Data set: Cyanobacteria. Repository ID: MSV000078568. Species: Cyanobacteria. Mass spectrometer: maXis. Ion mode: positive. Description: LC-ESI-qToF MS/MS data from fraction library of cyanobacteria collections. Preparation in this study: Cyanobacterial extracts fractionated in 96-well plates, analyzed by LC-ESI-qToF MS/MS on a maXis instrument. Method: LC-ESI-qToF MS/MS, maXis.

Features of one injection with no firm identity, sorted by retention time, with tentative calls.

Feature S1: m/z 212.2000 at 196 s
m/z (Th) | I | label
84.0918 | 55 | 
97.1019 | 110 | C7H13+
114.0925 | 175 | C6H12NO+ loss of C7H14
116.9696 | 58 | 
121.1018 | 103 | 
126.0912 | 55 | C7H12NO+ loss of C6H14
128.1071 | 433 | C7H14NO+ loss of C6H12
135.0540 | 104 | 
139.1134 | 58 | C9H15O+ loss of C4H11N
142.1238 | 237 | C8H16NO+ loss of C5H10
156.1044 | 64 | 
156.1387 | 377 | C9H18NO+ loss of C4H8
157.1430 | 58 | 
162.0687 | 77 | 
163.1476 | 89 | C12H19+ loss of CH7NO
169.0856 | 60 | 
171.0692 | 54 | 
182.0774 | 99 | 
186.1553 | 55 | 
191.0973 | 55 | 
208.0625 | 61 | 
212.2018 | 999 | C13H26NO+ (precursor)
-> Best ion formula, uncertain: C13H26NO+.

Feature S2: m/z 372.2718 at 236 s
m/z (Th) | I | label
128.1071 | 102 | C7H14NO+
141.0836 | 60 | 
142.1246 | 78 | 
143.0700 | 58 | C7H11O3+
155.1010 | 58 | 
156.1020 | 193 | C8H14NO2+
156.1406 | 55 | 
163.1475 | 65 | C12H19+
174.1105 | 94 | C8H16NO3+
175.1113 | 98 | C12H15O+
212.1007 | 70 | 
212.2007 | 608 | C13H26NO+
219.1910 | 58 | 
286.0741 | 58 | 
336.2625 | 73 | 
337.2617 | 76 | 
352.2437 | 123 | 
354.2632 | 999 | C20H36NO4+ loss of H2O
355.2679 | 192 | 
369.3238 | 55 | 
370.2527 | 95 | 
372.2709 | 65 | C20H38NO5+ (precursor)
-> Best ion formula, uncertain: C20H38NO5+. This ion alone may not settle the call.

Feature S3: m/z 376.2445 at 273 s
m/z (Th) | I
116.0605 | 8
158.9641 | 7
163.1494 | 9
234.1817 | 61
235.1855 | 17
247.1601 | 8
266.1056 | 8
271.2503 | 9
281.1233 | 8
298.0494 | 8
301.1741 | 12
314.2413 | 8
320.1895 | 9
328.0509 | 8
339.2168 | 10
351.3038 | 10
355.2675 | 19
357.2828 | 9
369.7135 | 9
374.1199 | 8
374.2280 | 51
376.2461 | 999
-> Best ion formula, uncertain: C20H35NNaO4+. This ion alone may not settle the call.

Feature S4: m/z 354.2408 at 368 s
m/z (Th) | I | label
109.1007 | 65 | C8H13+
115.0868 | 64 | 
148.9900 | 64 | 
152.0177 | 64 | 
157.1099 | 87 | 
165.0460 | 87 | 
183.9856 | 79 | 
191.0673 | 214 | 
191.0910 | 76 | 
196.1952 | 67 | 
213.1258 | 104 | 
215.1413 | 65 | 
223.1567 | 85 | 
271.1320 | 73 | 
275.9974 | 78 | 
278.0991 | 130 | 
279.0943 | 127 | 
279.1935 | 999 | 
295.2757 | 76 | 
312.1360 | 68 | 
329.1422 | 88 | 
351.1466 | 65 | 
-> Best ion formula, uncertain: C21H33NNaO2+. This ion alone may not settle the call.

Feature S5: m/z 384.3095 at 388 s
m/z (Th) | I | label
112.1124 | 165 | C7H14N+
123.1407 | 60 | 
127.1085 | 110 | 
140.1059 | 248 | C8H14NO+
168.1375 | 120 | C10H18NO+
169.1477 | 68 | 
186.1489 | 999 | C10H20NO2+
187.1523 | 93 | 
188.1592 | 72 | 
193.0972 | 59 | 
213.0180 | 65 | 
301.1941 | 65 | 
302.1810 | 99 | 
315.2345 | 68 | 
319.8237 | 63 | 
337.1768 | 65 | 
366.3008 | 750 | C22H40NO3+ loss of H2O
366.3737 | 78 | 
367.3093 | 195 | 
368.3154 | 88 | 
382.1834 | 61 | 
384.3110 | 143 | C22H42NO4+ (precursor)
-> Best ion formula, uncertain: C22H42NO4+.

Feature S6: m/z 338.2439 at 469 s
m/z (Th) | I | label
110.0384 | 12 | 
123.0454 | 7 | 
140.1059 | 21 | 
149.0942 | 8 | 
158.1149 | 11 | 
159.1195 | 10 | 
165.0898 | 10 | 
170.0570 | 7 | C9H9NNaO+
183.1527 | 9 | 
201.1074 | 7 | 
233.1981 | 7 | 
235.1309 | 159 | 
236.1353 | 25 | 
263.1271 | 8 | 
263.1574 | 11 | 
289.1251 | 9 | 
313.8534 | 7 | 
317.1979 | 8 | 
319.2281 | 15 | 
321.2615 | 7 | 
336.2172 | 7 | 
338.2464 | 999 | C21H33NNaO+ (precursor)
-> Best ion formula, uncertain: C21H33NNaO+. This ion alone may not settle the call.

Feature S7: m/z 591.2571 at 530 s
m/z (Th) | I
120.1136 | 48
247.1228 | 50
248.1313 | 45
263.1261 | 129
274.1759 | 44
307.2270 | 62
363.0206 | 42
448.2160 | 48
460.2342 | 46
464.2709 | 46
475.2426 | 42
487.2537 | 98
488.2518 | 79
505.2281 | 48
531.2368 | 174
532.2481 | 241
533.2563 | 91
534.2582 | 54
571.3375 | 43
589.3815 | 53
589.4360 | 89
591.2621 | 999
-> Best ion formula, uncertain: C32H40NaO9+.

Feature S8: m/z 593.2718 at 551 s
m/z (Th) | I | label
421.2362 | 50 | 
433.2391 | 55 | 
446.2074 | 49 | 
460.2297 | 81 | 
461.2296 | 85 | C27H34NaO5+
473.2213 | 60 | C26H33O8+
489.2737 | 44 | 
492.2481 | 82 | 
493.2513 | 44 | C28H38NaO6+
494.2670 | 52 | 
506.2295 | 76 | 
507.2719 | 50 | C29H40NaO6+ loss of C3H2O3
522.3012 | 57 | 
523.2892 | 56 | 
533.2533 | 209 | 
534.2576 | 106 | 
535.2568 | 70 | 
564.2317 | 62 | 
565.2296 | 50 | 
567.2956 | 61 | 
568.3069 | 62 | 
593.2772 | 999 | C32H42NaO9+ (precursor)
-> Best ion formula, uncertain: C32H42NaO9+.

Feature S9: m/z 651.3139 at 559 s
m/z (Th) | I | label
174.1146 | 117 | 
226.9510 | 192 | 
296.1905 | 97 | 
392.2402 | 130 | 
405.2633 | 97 | 
439.2763 | 95 | 
450.3249 | 148 | 
462.2437 | 146 | 
534.2670 | 95 | C35H36NO4+
540.3707 | 115 | 
546.2626 | 122 | 
561.2790 | 318 | 
562.2809 | 245 | 
589.2753 | 700 | 
590.2863 | 232 | 
591.3061 | 197 | 
601.2836 | 135 | C37H37N4O4+ loss of CH6O2
640.2444 | 117 | 
648.4948 | 99 | 
649.3110 | 99 | 
649.4528 | 141 | 
651.3153 | 999 | C38H43N4O6+ (precursor)
-> Ion C38H43N4O6+, likely [M+H]+ of C38H42N4O6; structure open. This scan alone may not settle the call.

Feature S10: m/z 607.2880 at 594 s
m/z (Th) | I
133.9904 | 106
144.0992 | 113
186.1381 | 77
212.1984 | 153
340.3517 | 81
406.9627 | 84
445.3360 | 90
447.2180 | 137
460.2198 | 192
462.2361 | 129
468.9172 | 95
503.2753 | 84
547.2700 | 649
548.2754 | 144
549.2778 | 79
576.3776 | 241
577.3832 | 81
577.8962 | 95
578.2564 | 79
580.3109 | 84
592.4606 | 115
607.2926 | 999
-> Best ion formula, uncertain: C33H44NaO9+.

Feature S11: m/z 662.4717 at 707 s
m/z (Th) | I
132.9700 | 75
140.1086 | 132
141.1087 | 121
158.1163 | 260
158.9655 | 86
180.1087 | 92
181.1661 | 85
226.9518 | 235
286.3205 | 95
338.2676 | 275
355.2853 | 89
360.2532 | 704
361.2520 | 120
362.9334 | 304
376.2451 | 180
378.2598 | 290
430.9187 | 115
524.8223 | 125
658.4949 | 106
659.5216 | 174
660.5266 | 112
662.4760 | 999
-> Best ion formula, uncertain: C42H65NO3P+. This ion alone may not settle the call.
